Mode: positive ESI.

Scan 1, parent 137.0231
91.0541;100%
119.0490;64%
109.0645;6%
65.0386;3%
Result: No confident formula. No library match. It comes off at 73 s.

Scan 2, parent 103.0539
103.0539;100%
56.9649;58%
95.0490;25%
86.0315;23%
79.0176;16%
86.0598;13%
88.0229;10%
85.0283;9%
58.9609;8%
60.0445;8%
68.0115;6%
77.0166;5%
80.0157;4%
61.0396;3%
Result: Tentative composition C8H7+. The call may need more than this one scan. Some main peaks are unassigned, so the spectrum may be mixed. It comes off at 167 s.

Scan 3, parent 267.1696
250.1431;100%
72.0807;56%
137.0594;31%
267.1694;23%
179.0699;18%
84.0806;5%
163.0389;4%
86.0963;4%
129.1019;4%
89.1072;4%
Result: Likely COc1cc(CCC(=O)NCCCCN)ccc1O (C14H22N2O3, [M+H]+). Likely class: Phenols. It comes off at 183 s.
Candidates for C14H22N2O3 [M+H]+, with the chance of each: 76% COc1cc(CCC(=O)NCCCCN)ccc1O | 24% none of these
Peak assignments: 72.0807 C4H10N+ (piece *CCCCN) | 84.0806 C5H10N+ | 86.0963 C5H12N+ | 137.0594 C8H9O2+ (piece *Cc1ccc(O)c(OC)c1) | 179.0699 C10H11O3+ (piece *C(=O)CCc1ccc(O)c(OC)c1) | 250.1431 C14H20NO3+ (NH3 lost) | 267.1694 C14H23N2O3+ precursor

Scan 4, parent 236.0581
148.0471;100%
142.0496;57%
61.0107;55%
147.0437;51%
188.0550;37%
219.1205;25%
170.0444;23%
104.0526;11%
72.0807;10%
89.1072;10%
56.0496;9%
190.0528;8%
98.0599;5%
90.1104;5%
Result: Ion C8H14NO5S+, likely [M+H]+ of C8H13NO5S; structure open. Likely class: Carboxylic acids and derivatives. It comes off at 196 s.
Candidates for C8H13NO5S [M+H]+, with the chance of each: 15% 2-[(2-carboxyacetyl)amino]-4-methylsulfanylbutanoic acid, CSCCC(NC(=O)CC(=O)O)C(=O)O (in silico) | 3% CSCCC(NC(=O)C(=O)CO)C(=O)O (in silico) | 82% none of these
Peak assignments: 56.0496 C3H6N+ | 61.0107 C2H5S+ | 72.0807 C4H10N+ | 98.0599 C5H8NO+ | 104.0526 C4H10NS+ | 142.0496 C6H8NO3+ (C2H6O2S lost) | 170.0444 C7H8NO4+ (CH6OS lost) | 188.0550 C7H10NO5+ (CH4S lost) | 190.0528 C7H12NO3S+ (CH2O2 lost)

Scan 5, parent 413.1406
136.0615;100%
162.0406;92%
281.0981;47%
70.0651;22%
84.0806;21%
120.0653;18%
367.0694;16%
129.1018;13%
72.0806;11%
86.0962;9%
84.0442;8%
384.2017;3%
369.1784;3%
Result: Likely N6-Threonylcarbamoyladenosine, CC(O)C(NC(=O)Nc1ncnc2c1ncn2C1OC(CO)C(O)C1O)C(=O)O (C15H20N6O8, [M+H]+). Likely class: Purine nucleosides. It comes off at 208 s.
Candidates for C15H20N6O8 [M+H]+, with the chance of each: 73% N6-Threonylcarbamoyladenosine, CC(O)C(NC(=O)Nc1ncnc2c1ncn2C1OC(CO)C(O)C1O)C(=O)O | 27% none of these
Peak assignments: 70.0651 C4H8N+ | 72.0806 C4H10N+ | 84.0442 C4H6NO+ | 84.0806 C5H10N+ | 86.0962 C5H12N+ | 120.0653 C4H10NO3+ (piece *NC(C(=O)O)C(C)O) | 129.1018 C6H13N2O+ | 136.0615 C5H6N5+ protonated adenine | 162.0406 C6H4N5O+

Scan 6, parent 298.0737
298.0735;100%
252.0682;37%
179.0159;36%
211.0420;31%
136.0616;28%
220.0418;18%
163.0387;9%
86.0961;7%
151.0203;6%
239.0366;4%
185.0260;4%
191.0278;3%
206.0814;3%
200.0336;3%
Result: Tentative composition C13H16NO5S+. It comes off at 216 s.
Peak assignments: 86.0961 C5H12N+ | 151.0203 C8H7OS+ | 163.0387 C9H7O3+ | 179.0159 C9H7O2S+ | 185.0260 C8H9O3S+ | 200.0336 C11H6NO3+ (C2H10O2S lost) | 206.0814 C11H12NO3+ (C2H4O2S lost) | 211.0420 C10H11O3S+ (C3H5NO2 lost) | 220.0418 C11H10NO2S+ (C2H6O3 lost) | 239.0366 C11H11O4S+ (C2H5NO lost) | 252.0682 C12H14NO3S+ (CH2O2 lost) | 298.0735 C13H16NO5S+ precursor

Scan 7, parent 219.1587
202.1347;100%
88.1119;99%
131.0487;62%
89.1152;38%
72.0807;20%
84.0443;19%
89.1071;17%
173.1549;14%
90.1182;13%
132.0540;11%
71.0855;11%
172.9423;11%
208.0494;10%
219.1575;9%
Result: Low-mass fragments fit 89.1071 C4H13N2+, 88.1119 C5H14N+, 72.0807 C4H10N+, 71.0855 C5H11+. No confident formula. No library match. It comes off at 225 s.

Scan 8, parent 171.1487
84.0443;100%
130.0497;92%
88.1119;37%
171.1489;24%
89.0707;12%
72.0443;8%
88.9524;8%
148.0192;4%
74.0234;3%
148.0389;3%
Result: Tentative composition C9H19N2O+. Possibly formed in the source. It comes off at 225 s.
Peak assignments: 72.0443 C3H6NO+ (C6H13N lost) | 84.0443 C4H6NO+ (C5H13N lost) | 88.1119 C5H14N+ (C4H5NO lost) | 89.0707 C3H9N2O+ (C6H10 lost) | 171.1489 C9H19N2O+ precursor

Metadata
Organism or sample type: Nicotiana benthamiana
Instrument: Q Exactive
Preparation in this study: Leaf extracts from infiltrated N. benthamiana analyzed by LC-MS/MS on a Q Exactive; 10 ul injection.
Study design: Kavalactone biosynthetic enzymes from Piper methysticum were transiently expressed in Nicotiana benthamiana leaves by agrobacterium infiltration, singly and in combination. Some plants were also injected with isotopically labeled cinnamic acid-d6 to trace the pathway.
Treatment: no labeled substrate
Material: leaf
Genotype: expressing PmSPS1 and PmSPS2
Dataset: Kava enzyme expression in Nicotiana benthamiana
